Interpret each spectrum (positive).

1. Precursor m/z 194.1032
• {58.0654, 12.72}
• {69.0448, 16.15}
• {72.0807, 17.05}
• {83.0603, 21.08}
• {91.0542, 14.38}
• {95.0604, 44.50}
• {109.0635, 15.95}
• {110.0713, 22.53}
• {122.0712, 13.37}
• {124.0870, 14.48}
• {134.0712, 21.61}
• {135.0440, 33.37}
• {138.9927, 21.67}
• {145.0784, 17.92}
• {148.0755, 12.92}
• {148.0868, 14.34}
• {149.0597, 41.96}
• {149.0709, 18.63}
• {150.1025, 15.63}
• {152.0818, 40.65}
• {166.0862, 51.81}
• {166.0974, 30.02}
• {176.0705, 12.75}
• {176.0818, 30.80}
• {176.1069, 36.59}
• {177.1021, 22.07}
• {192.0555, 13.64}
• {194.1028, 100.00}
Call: Best ion formula, uncertain: C8H12N5O+. The call may need more than this one scan. Observed at 1.2 min.

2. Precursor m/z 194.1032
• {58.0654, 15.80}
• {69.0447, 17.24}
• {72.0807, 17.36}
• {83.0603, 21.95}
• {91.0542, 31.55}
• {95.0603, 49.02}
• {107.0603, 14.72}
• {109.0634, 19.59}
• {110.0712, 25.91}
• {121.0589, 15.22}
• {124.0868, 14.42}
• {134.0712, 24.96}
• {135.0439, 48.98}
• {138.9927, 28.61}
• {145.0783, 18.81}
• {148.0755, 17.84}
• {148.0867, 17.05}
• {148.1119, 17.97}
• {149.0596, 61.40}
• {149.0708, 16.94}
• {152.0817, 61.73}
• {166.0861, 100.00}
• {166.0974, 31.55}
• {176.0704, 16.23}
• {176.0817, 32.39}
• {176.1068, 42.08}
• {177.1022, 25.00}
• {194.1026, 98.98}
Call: Best ion formula, uncertain: C8H12N5O+. The call may need more than this one scan. Observed at 1.3 min.

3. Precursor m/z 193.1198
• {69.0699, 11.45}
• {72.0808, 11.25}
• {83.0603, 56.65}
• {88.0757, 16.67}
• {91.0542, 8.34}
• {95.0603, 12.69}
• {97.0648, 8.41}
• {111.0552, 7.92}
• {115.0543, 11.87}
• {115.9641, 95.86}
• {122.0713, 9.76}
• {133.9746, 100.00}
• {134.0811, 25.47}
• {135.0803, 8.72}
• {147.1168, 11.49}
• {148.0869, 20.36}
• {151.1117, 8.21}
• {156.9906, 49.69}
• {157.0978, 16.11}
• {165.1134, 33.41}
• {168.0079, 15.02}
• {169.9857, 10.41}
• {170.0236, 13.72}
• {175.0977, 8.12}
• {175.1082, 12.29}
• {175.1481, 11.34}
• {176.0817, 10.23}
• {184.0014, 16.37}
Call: Losses from the precursor: H2O to 175.1082, 2 H2O to 157.0978. Best ion formula, uncertain: C12H17O2+. Observed at 1.8 min.

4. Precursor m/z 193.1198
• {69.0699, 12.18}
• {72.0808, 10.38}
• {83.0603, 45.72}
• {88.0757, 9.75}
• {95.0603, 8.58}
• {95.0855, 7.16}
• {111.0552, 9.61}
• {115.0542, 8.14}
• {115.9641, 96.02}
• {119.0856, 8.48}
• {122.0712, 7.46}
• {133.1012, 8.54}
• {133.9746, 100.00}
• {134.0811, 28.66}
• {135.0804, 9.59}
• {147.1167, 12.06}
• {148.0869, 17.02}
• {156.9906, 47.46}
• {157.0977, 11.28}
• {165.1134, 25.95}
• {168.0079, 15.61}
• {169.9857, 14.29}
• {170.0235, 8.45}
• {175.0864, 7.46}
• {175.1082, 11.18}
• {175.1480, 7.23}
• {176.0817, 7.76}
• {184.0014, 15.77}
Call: Losses from the precursor: H2O to 175.1082, 2 H2O to 157.0977. Best ion formula, uncertain: C12H17O2+. Observed at 1.9 min.

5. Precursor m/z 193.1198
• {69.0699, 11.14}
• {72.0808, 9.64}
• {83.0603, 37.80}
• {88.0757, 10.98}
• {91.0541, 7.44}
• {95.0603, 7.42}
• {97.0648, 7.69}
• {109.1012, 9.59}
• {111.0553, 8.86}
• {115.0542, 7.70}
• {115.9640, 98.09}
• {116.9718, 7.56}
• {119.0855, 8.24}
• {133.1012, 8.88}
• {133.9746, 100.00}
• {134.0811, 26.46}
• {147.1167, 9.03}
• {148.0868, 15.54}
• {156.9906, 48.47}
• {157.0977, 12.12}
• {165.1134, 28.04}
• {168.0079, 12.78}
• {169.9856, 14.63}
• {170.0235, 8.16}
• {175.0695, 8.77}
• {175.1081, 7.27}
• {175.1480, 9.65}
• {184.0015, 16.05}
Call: Losses from the precursor: 2 H2O to 157.0977. Best ion formula, uncertain: C12H17O2+. Observed at 2.0 min.

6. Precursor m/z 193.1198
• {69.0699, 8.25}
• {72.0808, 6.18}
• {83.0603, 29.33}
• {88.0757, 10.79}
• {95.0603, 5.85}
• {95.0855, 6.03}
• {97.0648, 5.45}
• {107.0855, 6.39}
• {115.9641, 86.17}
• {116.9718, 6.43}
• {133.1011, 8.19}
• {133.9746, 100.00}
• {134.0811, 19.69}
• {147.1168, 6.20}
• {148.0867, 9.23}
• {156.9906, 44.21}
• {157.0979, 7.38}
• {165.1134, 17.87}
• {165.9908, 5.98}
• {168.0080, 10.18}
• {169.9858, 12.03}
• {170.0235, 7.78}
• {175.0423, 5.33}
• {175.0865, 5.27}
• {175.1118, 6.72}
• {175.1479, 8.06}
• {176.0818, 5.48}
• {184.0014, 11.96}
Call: Best ion formula, uncertain: C12H17O2+. Some main peaks are unassigned, so the spectrum may be mixed. Observed at 2.2 min.

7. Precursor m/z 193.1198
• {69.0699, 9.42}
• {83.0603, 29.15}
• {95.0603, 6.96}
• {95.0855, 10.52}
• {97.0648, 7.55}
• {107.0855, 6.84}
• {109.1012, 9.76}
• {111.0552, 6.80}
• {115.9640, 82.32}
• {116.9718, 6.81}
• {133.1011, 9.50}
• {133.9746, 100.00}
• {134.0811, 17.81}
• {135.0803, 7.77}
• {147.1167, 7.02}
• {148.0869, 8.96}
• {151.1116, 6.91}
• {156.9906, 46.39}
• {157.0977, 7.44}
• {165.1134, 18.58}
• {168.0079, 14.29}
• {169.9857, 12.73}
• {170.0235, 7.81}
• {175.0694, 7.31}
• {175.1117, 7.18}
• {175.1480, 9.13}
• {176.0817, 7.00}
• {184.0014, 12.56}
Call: Best ion formula, uncertain: C12H17O2+. Observed at 2.3 min.

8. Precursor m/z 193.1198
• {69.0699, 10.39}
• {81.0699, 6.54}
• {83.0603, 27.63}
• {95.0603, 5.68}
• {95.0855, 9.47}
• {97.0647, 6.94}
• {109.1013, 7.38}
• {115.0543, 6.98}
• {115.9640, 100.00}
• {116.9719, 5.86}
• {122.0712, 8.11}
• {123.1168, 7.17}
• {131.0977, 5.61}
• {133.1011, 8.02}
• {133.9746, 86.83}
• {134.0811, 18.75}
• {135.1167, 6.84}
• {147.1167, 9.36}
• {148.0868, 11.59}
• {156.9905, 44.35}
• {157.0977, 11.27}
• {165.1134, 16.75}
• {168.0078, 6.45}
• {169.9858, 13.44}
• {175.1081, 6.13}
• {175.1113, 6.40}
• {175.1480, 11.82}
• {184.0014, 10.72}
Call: Losses from the precursor: 2 H2O to 157.0977. Best ion formula, uncertain: C12H17O2+. Some main peaks are unassigned, so the spectrum may be mixed. Observed at 2.4 min.

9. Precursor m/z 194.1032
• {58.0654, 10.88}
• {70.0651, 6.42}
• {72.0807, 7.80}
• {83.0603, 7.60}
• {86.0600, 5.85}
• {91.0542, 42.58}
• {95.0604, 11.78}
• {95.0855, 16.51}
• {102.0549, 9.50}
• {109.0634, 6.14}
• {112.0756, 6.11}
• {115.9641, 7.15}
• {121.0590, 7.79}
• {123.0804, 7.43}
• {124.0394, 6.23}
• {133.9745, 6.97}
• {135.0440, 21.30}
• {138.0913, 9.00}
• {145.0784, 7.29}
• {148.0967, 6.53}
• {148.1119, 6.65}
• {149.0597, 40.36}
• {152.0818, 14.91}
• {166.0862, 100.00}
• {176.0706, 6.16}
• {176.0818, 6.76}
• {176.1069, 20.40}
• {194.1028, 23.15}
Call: Best ion formula, uncertain: C8H12N5O+. The call may need more than this one scan. Observed at 2.4 min.

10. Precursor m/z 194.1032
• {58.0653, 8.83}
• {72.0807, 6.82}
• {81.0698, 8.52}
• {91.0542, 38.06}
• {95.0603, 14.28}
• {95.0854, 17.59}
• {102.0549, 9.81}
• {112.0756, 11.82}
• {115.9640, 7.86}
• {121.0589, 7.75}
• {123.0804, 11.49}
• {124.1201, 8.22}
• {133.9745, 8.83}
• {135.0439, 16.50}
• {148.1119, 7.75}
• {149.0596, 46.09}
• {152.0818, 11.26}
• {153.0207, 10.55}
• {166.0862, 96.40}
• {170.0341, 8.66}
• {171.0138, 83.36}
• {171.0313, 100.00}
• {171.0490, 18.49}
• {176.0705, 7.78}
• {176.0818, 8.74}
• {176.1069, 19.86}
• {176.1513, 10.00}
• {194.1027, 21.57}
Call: Best ion formula, uncertain: C8H12N5O+. The call may need more than this one scan. Observed at 2.5 min.

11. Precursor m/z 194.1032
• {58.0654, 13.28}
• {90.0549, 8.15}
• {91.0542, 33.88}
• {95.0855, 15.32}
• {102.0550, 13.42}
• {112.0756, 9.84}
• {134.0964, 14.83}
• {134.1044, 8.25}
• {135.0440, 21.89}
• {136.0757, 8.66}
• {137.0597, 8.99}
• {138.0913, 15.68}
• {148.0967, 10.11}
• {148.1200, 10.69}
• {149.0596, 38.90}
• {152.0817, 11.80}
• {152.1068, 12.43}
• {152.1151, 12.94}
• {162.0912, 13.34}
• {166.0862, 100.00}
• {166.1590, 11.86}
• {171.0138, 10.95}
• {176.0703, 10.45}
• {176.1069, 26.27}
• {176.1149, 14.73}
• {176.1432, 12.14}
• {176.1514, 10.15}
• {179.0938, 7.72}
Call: Best ion formula, uncertain: C8H12N5O+. The call may need more than this one scan. Observed at 2.9 min.

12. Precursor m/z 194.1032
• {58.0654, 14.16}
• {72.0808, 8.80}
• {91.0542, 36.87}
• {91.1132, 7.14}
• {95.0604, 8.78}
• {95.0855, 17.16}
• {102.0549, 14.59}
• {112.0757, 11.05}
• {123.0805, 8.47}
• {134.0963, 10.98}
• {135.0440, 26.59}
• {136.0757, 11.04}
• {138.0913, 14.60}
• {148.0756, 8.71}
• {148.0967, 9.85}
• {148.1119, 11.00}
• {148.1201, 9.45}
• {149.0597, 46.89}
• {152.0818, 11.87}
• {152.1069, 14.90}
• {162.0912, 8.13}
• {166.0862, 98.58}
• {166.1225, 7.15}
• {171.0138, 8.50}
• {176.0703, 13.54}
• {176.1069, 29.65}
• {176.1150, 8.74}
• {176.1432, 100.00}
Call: Best ion formula, uncertain: C8H12N5O+. The call may need more than this one scan. Observed at 3.0 min.

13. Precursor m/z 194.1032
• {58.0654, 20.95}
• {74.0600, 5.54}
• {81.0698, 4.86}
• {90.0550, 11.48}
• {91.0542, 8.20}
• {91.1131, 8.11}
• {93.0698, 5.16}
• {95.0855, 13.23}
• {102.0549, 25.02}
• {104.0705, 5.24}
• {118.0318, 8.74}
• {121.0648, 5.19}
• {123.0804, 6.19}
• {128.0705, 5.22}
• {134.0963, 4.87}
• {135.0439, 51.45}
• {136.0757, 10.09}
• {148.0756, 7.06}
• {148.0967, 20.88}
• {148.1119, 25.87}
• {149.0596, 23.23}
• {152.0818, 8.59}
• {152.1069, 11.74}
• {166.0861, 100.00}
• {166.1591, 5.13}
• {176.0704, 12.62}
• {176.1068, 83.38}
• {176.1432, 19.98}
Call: Best ion formula, uncertain: C8H12N5O+. The call may need more than this one scan. Observed at 3.1 min.

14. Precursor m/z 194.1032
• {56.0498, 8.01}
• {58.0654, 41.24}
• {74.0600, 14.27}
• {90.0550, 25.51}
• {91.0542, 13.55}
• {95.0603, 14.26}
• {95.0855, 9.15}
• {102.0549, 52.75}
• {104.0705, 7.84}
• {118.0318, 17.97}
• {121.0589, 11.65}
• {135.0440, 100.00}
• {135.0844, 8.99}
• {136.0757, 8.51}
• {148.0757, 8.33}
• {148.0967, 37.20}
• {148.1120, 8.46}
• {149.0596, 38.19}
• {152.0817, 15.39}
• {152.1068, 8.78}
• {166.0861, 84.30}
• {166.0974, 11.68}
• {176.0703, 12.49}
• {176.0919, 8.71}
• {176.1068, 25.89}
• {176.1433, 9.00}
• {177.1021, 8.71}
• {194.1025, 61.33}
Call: Best ion formula, uncertain: C8H12N5O+. The call may need more than this one scan. Observed at 3.3 min.

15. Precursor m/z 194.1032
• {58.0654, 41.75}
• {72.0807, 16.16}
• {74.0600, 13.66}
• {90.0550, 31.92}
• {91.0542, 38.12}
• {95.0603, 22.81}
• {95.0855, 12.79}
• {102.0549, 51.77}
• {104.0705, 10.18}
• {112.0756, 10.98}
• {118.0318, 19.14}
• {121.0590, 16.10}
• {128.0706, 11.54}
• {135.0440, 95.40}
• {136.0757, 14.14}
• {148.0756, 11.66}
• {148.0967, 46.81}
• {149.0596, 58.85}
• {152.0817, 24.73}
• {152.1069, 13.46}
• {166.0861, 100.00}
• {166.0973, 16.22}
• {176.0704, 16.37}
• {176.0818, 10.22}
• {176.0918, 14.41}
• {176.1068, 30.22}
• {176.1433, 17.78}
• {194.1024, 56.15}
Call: Losses from the precursor: H2O to 176.0918. Best ion formula, uncertain: C8H12N5O+. The call may need more than this one scan. Observed at 3.4 min.

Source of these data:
Organisms in the study include: Mus musculus, Saccharomyces cerevisiae
Mass spectrometer: Q Exactive Plus
Preparation in this study: Q Exactive Plus LC-MS, positive mode full-scan MS1.
Method: positive mode
Title: Raw data files for NetID manuscript
